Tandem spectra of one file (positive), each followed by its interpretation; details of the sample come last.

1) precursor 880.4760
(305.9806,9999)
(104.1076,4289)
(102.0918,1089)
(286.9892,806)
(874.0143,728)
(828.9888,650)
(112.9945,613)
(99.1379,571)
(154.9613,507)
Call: Small ions: 104.1076 C5H14NO+, 102.0918 C5H12NO+. Possible markers: 104.1076 (choline). No formula scored well. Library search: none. Elutes at 435 s.

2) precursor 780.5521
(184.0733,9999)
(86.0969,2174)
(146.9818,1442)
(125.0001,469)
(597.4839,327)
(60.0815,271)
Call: Likely the lipid PC 36:5 (C44H78NO8P, [M+H]+). Elutes at 436 s.
Peaks:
86.0969 C5H12N+
125.0001 C2H6O4P+
184.0733 C5H15NO4P+

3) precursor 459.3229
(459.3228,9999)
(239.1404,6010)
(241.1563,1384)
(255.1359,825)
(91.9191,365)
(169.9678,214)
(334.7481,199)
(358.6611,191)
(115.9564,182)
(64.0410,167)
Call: Ion formula probably C30H44NaO2+. Another ion of the same compound would help confirm this. Elutes at 437 s.
Peaks:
239.1404 C15H20NaO+
241.1563 C15H22NaO+
255.1359 C15H20NaO2+
459.3228 C30H44NaO2+ precursor

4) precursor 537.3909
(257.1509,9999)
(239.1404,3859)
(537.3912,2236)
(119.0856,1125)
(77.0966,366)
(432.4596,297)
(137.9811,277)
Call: Small ions: 119.0856 C9H11+. Formula candidates: C28H58O7P+, score 0.42; C30H53N2O6+, score 0.10. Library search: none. Elutes at 442 s.

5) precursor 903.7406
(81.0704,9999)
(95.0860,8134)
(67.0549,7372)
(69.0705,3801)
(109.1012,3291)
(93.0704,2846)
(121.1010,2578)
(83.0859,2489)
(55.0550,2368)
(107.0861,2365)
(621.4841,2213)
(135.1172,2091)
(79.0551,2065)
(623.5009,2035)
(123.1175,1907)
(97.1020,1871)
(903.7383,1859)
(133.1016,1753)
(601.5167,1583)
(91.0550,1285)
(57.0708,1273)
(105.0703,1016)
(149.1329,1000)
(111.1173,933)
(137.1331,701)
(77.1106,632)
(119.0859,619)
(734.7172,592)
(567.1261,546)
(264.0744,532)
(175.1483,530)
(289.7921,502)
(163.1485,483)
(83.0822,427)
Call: C57H100NaO6+; most likely C57H100O6 as [M+Na]+. No structure assigned. Class: Glycerolipids. Elutes at 491 s.
Peaks:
55.0550 C4H7+
57.0708 C4H9+
67.0549 C5H7+
69.0705 C5H9+
79.0551 C6H7+
81.0704 C6H9+
83.0859 C6H11+
91.0550 C7H7+
93.0704 C7H9+
95.0860 C7H11+
97.1020 C7H13+
105.0703 C8H9+
107.0861 C8H11+
109.1012 C8H13+
111.1173 C8H15+
119.0859 C9H11+
121.1010 C9H13+
123.1175 C9H15+
133.1016 C10H13+
135.1172 C10H15+
137.1331 C10H17+
149.1329 C11H17+
163.1485 C12H19+
175.1483 C13H19+
601.5167 C37H70NaO4+
621.4841 C39H66NaO4+
623.5009 C39H68NaO4+
903.7383 C57H100NaO6+ precursor

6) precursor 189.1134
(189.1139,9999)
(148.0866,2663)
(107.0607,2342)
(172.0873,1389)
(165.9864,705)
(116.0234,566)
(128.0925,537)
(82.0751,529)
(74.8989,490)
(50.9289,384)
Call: Composition C10H13N4+; not identified further. A better scan would help confirm this. Elutes at 585 s.
Peaks:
107.0607 C6H7N2+ (C4H6N2 lost)
148.0866 C8H10N3+ (C2H3N lost)
172.0873 C10H10N3+ (NH3 lost)
189.1139 C10H13N4+ precursor

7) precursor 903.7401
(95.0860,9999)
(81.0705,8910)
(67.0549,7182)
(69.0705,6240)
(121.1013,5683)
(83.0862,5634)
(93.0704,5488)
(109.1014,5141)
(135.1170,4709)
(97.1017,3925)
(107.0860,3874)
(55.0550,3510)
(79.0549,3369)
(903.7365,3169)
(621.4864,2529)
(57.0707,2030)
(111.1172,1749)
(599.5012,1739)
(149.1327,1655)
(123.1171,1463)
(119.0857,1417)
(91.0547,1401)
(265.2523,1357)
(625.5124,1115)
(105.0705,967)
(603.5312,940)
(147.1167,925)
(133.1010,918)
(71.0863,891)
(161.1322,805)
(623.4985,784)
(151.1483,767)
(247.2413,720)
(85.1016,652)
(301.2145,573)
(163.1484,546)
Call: C57H100NaO6+; most likely C57H100O6 as [M+Na]+. No structure assigned. Class: Glycerolipids. Elutes at 597 s.
Peaks:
55.0550 C4H7+
57.0707 C4H9+
67.0549 C5H7+
69.0705 C5H9+
71.0863 C5H11+
79.0549 C6H7+
81.0705 C6H9+
83.0862 C6H11+
85.1016 C6H13+
91.0547 C7H7+
93.0704 C7H9+
95.0860 C7H11+
97.1017 C7H13+
105.0705 C8H9+
107.0860 C8H11+
109.1014 C8H13+
111.1172 C8H15+
119.0857 C9H11+
121.1013 C9H13+
123.1171 C9H15+
133.1010 C10H13+
135.1170 C10H15+
147.1167 C11H15+
149.1327 C11H17+
151.1483 C11H19+
161.1322 C12H17+
163.1484 C12H19+
265.2523 C18H33O+
301.2145 C18H30NaO2+
599.5012 C37H68NaO4+
603.5312 C37H72NaO4+
903.7365 C57H100NaO6+ precursor

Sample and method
Study organism: Homo sapiens
Mass spectrometer: Q Exactive
Sample: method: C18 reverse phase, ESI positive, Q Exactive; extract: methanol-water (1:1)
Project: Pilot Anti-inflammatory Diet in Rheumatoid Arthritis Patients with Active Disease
